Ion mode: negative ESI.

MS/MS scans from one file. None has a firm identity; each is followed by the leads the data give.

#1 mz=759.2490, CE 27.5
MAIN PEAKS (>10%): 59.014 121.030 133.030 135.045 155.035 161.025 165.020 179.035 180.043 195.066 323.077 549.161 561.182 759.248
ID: By mass alone: 155.035 C7H7O4-, 59.014 C2H3O2-. Ranked ion formulas (unconfirmed): C30H48O20P- 0.50; C37H43O17- 0.30. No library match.

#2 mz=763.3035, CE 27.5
MAIN PEAKS (>10%): 59.014 [C2H3O2-] 71.014 [C3H3O2-] 89.024 [C3H5O3-] 101.024 [C4H5O3-] 113.024 [C5H5O3-] 150.032 [C8H6O3-•] 161.024 [C9H5O3-] 165.056 [C9H9O3-] 181.124 [C11H17O2-] 225.113 [C12H17O4-] 291.124 [C16H19O5-] 369.156 [C18H25O8-] 583.239 [C28H39O13- (C6H12O6 lost)] 763.305 [C34H51O19- precursor]
ID: Tentative composition C34H51O19-.

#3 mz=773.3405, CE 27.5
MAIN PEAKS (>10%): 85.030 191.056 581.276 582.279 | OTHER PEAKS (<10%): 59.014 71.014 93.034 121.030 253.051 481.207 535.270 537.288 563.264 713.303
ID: By mass alone: 85.030 C4H5O2-, 71.014 C3H3O2-, 59.014 C2H3O2-. No formula scored well. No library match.

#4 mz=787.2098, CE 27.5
MAIN PEAKS (>10%): 269.045 [C15H9O5-] | OTHER PEAKS (<10%): 117.035 270.049 787.208 [C37H39O19- precursor]
ID: C37H39O19-; most likely C37H40O19 as [M-H]-. No structure assigned.

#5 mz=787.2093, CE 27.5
MAIN PEAKS (>10%): 268.038 [C15H8O5-•] 269.045 [C15H9O5-] 787.204 [C37H39O19- precursor] | OTHER PEAKS (<10%): 59.014 [C2H3O2-] 69.034 71.014 89.024 135.046 149.024 193.051 270.049 285.040 431.098 [C21H19O10-] 555.113
ID: C37H39O19-; most likely C37H40O19 as [M-H]-. No structure assigned.

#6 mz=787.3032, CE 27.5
MAIN PEAKS (>10%): 59.014 [C2H3O2-] 69.035 [C4H5O-] 71.014 [C3H3O2-] 89.024 [C3H5O3-] 101.024 [C4H5O3-] 113.024 [C5H5O3-] 119.035 [C4H7O4-] 161.133 [C12H17-] 205.123 [C13H17O2-] 249.113 [C14H17O4-] 375.129 [C16H23O10-] 429.178 [C20H29O10-] 607.239 [C30H39O13- (C6H12O6 lost)] 787.302 [C36H51O19- precursor]
ID: Tentative composition C36H51O19-.

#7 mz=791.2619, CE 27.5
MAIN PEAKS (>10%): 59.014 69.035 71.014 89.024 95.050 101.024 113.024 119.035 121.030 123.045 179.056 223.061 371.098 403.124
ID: By mass alone: 123.045 C7H7O2-, 119.035 C4H7O4-, 113.024 C5H5O3-, 101.024 C4H5O3-, 95.050 C6H7O-, 89.024 C3H5O3-, 71.014 C3H3O2-, 69.035 C4H5O-, 59.014 C2H3O2-. Often a marker: 113.024 (hexuronic acid or hexose fragment), 89.024 (lactate); isomers are possible. No formula scored well. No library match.

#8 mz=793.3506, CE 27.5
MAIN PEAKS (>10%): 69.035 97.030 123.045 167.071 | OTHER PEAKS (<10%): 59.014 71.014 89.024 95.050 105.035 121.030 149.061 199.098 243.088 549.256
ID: By mass alone: 123.045 C7H7O2-, 97.030 C5H5O2-, 69.035 C4H5O-. No formula scored well. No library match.

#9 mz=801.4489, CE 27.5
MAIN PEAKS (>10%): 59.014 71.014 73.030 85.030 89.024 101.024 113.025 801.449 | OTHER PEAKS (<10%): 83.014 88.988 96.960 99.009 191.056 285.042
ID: By mass alone: 113.025 C5H5O3-, 101.024 C4H5O3-, 99.009 C4H3O3-, 89.024 C3H5O3-, 85.030 C4H5O2-, 83.014 C4H3O2-, 73.030 C3H5O2-, 71.014 C3H3O2-, 59.014 C2H3O2-. Often a marker: 113.025 (hexuronic acid or hexose fragment), 89.024 (lactate); isomers are possible. No formula scored well. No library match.

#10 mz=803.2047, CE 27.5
MAIN PEAKS (>10%): 284.033 [C15H8O6-•] 285.040 [C15H9O6-] 447.093 [C21H19O11-] 803.203 [C37H39O20- precursor] | OTHER PEAKS (<10%): 133.030 151.004 286.044
ID: Tentative composition C37H39O20-.

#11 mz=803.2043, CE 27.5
MAIN PEAKS (>10%): 284.033 [C15H8O6-•] 285.040 [C15H9O6-] 447.093 [C21H19O11-] 803.204 [C37H39O20- precursor] | OTHER PEAKS (<10%): 133.030 151.004 286.044 571.108 641.151 [C31H29O15- (C6H10O5 lost)]
ID: Tentative composition C37H39O20-.

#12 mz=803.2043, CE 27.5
MAIN PEAKS (>10%): 59.014 [C2H3O2-] 133.030 [C8H5O2-] 285.041 [C15H9O6-] 297.040 [C16H9O6-] 309.040 319.061 [C19H11O5-] 335.056 337.071 365.066 [C20H13O7-] 417.098 [C24H17O7-] 527.120 [C26H23O12-] 641.152 [C31H29O15- (C6H10O5 lost)] 803.203 [C37H39O20- precursor] | OTHER PEAKS (<10%): 88.988 [C2HO4-]
ID: Tentative composition C37H39O20-.

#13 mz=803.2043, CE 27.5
MAIN PEAKS (>10%): 284.033 [C15H8O6-•] 285.040 [C15H9O6-] 447.093 [C21H19O11-] 803.204 [C37H39O20- precursor] | OTHER PEAKS (<10%): 133.030 151.004 286.044 571.108 641.151 [C31H29O15- (C6H10O5 lost)]
ID: Tentative composition C37H39O20-.

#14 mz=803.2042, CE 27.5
MAIN PEAKS (>10%): 59.014 [C2H3O2-] 284.033 [C15H8O6-•] 285.040 [C15H9O6-] 447.093 [C21H19O11-] 803.203 [C37H39O20- precursor] | OTHER PEAKS (<10%): 71.014 [C3H3O2-] 89.024 [C3H5O3-] 101.024 [C4H5O3-] 123.045 133.030 [C8H5O2-] 155.035 [C7H7O4-] 179.056 [C6H11O6-] 286.044 511.146 [C23H27O13-]
ID: Tentative composition C37H39O20-.

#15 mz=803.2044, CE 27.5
MAIN PEAKS (>10%): 284.033 [C15H8O6-•] 285.040 [C15H9O6-] 803.203 [C37H39O20- precursor] | OTHER PEAKS (<10%): 59.014 [C2H3O2-] 71.014 119.050 133.030 [C8H5O2-] 151.004 286.044 527.119 [C26H23O12-] 597.159 641.187 [C32H33O14- (C5H6O6 lost)]
ID: Tentative composition C37H39O20-.
